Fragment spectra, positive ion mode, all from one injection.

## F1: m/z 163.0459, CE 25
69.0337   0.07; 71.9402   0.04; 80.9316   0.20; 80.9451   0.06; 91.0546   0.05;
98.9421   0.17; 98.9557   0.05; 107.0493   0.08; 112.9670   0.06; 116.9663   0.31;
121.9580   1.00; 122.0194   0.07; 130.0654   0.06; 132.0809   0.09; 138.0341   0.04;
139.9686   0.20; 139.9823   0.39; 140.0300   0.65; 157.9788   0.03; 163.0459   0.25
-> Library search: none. No confident formula. Small ions: 130.0654 C9H8N+.

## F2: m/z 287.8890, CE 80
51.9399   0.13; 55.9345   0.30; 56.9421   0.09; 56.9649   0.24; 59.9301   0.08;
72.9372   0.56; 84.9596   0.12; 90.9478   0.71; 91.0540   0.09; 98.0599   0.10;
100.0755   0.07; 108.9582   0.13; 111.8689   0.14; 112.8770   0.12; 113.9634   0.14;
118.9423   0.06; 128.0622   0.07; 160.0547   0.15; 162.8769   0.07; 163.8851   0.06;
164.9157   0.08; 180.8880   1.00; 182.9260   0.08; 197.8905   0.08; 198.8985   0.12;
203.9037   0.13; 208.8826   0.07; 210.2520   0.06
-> Reads as inorganic or metal-containing ion. (p = 0.80).

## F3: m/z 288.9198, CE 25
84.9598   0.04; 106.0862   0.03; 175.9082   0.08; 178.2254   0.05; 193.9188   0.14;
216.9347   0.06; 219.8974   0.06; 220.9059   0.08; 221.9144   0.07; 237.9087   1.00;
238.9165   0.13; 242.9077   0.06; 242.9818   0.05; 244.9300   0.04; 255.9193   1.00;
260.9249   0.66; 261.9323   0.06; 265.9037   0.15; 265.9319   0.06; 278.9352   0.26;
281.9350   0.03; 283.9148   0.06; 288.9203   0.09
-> Reads as inorganic or metal-containing ion. (p = 0.80).

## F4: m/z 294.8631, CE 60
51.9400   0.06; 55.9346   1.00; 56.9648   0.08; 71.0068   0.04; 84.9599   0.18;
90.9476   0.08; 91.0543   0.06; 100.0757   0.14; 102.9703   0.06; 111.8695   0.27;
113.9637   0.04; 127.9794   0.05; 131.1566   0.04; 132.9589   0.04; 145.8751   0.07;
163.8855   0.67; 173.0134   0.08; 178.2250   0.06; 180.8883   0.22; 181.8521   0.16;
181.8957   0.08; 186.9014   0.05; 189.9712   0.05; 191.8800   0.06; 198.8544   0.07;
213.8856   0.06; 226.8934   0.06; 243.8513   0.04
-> Reads as inorganic or metal-containing ion. (p = 0.80).

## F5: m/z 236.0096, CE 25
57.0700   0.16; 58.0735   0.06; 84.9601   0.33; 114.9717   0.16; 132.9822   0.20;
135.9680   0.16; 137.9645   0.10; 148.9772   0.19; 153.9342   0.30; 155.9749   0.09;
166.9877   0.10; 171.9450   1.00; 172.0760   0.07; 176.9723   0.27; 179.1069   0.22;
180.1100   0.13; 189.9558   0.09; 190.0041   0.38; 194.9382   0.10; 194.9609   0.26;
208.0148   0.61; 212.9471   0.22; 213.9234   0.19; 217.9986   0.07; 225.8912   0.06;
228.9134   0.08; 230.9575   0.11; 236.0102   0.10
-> Reads as inorganic or metal-containing ion. (p = 0.80).

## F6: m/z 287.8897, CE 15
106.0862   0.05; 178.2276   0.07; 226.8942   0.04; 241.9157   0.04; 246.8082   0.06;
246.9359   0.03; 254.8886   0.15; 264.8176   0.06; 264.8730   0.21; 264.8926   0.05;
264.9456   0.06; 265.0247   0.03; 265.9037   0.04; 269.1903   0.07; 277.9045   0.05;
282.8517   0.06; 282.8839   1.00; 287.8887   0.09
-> Reads as inorganic or metal-containing ion. (p = 0.80).

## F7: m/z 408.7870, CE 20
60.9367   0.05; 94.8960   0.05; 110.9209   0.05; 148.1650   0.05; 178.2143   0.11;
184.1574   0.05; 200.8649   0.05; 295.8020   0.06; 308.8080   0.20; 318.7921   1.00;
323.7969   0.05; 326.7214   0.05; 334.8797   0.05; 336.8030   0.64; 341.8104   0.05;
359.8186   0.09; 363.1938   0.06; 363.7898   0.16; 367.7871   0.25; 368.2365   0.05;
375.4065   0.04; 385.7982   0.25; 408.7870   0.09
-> Reads as inorganic or metal-containing ion. (p = 0.80).

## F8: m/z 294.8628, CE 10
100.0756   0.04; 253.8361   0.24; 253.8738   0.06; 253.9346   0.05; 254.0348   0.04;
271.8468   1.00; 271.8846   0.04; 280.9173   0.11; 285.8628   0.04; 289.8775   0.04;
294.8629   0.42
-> Reads as inorganic or metal-containing ion. (p = 0.80).

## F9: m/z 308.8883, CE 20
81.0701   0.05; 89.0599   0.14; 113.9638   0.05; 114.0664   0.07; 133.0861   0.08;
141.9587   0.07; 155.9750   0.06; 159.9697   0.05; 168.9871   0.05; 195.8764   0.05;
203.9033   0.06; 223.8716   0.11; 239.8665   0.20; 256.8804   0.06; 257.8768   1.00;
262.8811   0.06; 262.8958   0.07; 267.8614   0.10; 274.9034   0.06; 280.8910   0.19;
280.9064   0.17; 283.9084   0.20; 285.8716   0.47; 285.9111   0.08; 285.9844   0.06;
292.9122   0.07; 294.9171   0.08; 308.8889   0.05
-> Reads as inorganic or metal-containing ion. (p = 0.65).

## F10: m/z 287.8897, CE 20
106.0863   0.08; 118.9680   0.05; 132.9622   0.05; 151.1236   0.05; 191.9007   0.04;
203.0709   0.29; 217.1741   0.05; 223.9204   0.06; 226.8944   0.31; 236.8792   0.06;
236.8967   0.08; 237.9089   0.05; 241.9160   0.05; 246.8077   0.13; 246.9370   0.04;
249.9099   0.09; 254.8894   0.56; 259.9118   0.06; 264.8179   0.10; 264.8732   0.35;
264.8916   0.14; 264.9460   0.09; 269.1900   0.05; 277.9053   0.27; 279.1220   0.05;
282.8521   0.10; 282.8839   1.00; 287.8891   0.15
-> Reads as inorganic or metal-containing ion. (p = 0.80).

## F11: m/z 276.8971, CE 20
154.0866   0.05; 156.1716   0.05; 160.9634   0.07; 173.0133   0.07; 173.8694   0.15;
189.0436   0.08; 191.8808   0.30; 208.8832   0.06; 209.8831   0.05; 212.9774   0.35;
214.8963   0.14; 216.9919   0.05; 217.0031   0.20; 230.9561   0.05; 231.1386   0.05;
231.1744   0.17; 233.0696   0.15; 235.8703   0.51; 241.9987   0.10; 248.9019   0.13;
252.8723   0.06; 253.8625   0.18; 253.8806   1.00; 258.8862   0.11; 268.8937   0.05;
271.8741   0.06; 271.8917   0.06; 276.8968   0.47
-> Reads as inorganic or metal-containing ion. (p = 0.65).

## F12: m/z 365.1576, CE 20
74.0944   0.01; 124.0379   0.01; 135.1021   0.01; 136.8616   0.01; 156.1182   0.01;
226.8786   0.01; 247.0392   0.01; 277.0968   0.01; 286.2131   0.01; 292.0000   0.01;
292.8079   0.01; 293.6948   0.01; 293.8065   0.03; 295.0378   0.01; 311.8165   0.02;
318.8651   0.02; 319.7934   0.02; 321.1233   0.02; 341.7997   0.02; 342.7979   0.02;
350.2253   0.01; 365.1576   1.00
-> Best ion formula, uncertain: C14H30KO8+. This ion alone may not settle the call.

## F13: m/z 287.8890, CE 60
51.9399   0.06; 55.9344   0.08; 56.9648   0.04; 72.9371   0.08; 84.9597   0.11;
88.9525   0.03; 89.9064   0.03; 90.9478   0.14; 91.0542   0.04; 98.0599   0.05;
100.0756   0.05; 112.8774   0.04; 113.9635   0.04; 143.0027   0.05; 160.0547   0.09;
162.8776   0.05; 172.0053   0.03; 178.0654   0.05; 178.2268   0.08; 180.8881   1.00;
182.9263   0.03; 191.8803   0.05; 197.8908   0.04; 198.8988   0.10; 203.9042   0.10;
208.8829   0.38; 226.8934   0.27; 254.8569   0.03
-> Reads as inorganic or metal-containing ion. A better scan would help confirm this. (p = 0.78).

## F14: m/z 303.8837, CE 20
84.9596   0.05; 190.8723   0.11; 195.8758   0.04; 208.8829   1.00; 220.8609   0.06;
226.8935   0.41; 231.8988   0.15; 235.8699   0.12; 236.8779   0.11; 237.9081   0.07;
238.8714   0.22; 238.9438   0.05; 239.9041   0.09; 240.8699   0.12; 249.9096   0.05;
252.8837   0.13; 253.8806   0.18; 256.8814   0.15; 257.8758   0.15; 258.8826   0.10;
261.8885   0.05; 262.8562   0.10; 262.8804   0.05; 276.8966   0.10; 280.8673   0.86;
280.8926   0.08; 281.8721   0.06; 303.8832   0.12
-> Reads as inorganic or metal-containing ion. (p = 0.65).

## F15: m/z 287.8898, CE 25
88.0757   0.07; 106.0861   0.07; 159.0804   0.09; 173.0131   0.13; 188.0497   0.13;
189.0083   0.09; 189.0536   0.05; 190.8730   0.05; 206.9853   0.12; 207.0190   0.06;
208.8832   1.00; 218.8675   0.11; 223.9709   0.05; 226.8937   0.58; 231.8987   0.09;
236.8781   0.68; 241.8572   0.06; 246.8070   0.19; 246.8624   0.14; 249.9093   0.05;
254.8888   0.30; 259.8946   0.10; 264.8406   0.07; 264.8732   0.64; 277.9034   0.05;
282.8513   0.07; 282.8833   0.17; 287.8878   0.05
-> Reads as inorganic or metal-containing ion. (p = 0.80).

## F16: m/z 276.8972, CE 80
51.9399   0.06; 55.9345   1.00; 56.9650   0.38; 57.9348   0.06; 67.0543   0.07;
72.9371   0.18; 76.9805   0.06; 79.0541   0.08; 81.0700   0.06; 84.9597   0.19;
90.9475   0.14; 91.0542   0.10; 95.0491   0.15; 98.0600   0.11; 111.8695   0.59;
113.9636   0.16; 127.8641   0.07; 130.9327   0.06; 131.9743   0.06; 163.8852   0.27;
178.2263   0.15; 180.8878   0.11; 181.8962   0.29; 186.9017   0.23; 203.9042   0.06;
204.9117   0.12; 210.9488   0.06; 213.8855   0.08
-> Reads as inorganic or metal-containing ion. (p = 0.65).

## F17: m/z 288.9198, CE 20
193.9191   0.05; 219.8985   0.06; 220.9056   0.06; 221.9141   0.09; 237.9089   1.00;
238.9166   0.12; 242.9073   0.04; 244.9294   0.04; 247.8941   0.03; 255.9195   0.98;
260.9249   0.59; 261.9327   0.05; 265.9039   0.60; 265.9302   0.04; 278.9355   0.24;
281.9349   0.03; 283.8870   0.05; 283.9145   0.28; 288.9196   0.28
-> Reads as inorganic or metal-containing ion. (p = 0.80).

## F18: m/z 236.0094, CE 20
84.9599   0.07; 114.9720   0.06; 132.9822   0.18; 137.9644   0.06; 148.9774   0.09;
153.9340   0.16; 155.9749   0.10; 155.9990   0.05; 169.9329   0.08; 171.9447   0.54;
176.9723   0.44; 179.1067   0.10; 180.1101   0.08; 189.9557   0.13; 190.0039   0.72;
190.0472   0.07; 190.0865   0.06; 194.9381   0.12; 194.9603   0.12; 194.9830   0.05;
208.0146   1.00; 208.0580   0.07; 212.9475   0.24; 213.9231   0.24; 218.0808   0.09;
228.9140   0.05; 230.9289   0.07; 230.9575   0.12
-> Reads as inorganic or metal-containing ion. (p = 0.80).

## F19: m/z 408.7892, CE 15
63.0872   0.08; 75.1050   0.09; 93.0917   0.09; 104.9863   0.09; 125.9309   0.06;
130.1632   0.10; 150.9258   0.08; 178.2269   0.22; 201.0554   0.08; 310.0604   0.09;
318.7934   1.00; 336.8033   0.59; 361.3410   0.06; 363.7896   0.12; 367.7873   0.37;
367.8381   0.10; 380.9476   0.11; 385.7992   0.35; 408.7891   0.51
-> Reads as inorganic or metal-containing ion. (p = 0.80).

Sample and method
Organism listed for the study: Homo sapiens
Data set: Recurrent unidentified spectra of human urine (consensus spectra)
